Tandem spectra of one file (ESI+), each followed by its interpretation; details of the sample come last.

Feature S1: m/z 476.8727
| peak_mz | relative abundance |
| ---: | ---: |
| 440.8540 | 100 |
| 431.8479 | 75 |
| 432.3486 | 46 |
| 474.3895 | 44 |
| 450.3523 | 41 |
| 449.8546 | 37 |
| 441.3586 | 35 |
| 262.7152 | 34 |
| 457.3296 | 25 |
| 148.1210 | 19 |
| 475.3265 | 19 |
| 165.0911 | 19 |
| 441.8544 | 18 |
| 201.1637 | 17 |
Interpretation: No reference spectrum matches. Formula: undetermined. Losses from the precursor: 2 H2O to 440.8540. Retention 7.4 min.

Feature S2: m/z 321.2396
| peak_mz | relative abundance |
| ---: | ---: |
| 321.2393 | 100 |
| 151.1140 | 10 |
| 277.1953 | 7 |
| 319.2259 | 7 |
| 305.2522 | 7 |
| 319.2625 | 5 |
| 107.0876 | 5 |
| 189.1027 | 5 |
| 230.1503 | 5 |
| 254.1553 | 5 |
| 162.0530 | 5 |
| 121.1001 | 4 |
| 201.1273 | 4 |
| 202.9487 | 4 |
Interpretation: Ion formula probably C18H34NaO3+. A better scan would help confirm this. Retention 7.5 min.

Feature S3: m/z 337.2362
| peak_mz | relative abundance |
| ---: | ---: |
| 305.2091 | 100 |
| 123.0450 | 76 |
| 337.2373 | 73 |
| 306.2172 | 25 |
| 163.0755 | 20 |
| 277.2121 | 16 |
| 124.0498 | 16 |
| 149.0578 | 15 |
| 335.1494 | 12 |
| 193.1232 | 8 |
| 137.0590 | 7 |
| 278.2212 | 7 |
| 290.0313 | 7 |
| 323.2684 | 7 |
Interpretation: Ion C20H33O4+, likely [M+H]+ of C20H32O4; structure open. Retention 7.6 min.

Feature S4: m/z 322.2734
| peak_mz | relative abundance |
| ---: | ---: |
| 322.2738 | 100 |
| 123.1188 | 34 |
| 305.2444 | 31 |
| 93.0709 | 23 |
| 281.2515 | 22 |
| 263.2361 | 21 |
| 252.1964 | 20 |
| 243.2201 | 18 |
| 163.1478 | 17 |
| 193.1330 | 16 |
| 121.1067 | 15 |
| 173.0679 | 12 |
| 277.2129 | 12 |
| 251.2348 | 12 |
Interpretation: Composition C20H36NO2+; not identified further. Retention 7.6 min.

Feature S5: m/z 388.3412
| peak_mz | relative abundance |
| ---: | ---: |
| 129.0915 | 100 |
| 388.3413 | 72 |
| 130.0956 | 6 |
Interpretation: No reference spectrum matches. Formula candidates: C22H46NO4+, score 0.35. Retention 7.5 min.

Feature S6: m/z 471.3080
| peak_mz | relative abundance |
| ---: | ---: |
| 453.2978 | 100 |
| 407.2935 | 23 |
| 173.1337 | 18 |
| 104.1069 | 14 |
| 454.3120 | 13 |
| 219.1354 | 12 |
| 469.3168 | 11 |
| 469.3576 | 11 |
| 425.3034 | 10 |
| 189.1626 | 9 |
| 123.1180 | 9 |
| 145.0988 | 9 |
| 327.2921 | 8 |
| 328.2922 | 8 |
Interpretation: Ion formula probably C29H43O5+. A better scan would help confirm this. Retention 7.5 min.

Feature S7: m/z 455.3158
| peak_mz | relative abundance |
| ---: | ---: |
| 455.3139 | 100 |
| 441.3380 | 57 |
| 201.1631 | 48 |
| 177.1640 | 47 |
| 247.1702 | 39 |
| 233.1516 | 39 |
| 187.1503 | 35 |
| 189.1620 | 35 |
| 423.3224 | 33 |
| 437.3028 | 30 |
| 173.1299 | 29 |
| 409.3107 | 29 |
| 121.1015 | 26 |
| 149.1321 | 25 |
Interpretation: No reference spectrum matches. Formula: undetermined. Losses from the precursor: CH2O2 to 409.3107. Small ions: 149.1321 C11H17+, 121.1015 C9H13+. Retention 7.5 min.

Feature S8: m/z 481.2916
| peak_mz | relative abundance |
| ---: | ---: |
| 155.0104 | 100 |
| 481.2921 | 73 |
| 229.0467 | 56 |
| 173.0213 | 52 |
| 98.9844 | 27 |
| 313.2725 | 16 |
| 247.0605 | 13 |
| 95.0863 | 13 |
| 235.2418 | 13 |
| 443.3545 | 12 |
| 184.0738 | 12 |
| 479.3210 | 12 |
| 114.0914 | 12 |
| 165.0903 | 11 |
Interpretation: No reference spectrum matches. Formula: undetermined. Small ions: 95.0863 C7H11+. Retention 7.6 min.

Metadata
Organism or sample type: Mus musculus
Mass spectrometer: maXis
Study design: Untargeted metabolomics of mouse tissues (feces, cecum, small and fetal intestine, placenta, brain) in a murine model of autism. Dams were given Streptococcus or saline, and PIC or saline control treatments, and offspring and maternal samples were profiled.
This injection: treatment: control with PIC; material: cecum
Data set: CalTech murine model autism study
Tags: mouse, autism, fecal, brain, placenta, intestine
